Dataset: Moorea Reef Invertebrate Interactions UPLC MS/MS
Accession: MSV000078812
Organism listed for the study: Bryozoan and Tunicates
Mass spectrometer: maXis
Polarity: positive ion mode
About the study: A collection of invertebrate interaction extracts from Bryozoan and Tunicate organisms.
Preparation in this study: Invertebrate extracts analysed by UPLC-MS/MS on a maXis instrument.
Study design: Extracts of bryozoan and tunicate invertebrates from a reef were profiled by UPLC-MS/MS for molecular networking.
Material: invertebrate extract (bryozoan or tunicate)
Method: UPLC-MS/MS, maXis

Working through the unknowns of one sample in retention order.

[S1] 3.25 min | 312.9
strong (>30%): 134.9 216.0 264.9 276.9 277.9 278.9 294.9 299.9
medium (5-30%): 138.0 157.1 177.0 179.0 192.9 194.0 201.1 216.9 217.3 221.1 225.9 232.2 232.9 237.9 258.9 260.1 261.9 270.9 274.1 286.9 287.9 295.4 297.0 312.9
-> Likely inorganic or metal-containing ion. (p = 0.65)

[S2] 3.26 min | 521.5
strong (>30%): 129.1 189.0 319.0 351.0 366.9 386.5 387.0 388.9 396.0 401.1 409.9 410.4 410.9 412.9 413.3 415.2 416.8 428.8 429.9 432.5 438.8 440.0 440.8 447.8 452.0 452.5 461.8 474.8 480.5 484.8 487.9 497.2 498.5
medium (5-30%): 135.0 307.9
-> Likely inorganic or metal-containing ion. (p = 0.65)

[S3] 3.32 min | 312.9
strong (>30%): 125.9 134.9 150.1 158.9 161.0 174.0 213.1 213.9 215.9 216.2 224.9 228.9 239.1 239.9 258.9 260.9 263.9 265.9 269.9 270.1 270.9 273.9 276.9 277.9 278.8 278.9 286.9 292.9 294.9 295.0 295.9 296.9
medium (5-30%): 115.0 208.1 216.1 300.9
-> Likely inorganic or metal-containing ion. (p = 0.65)
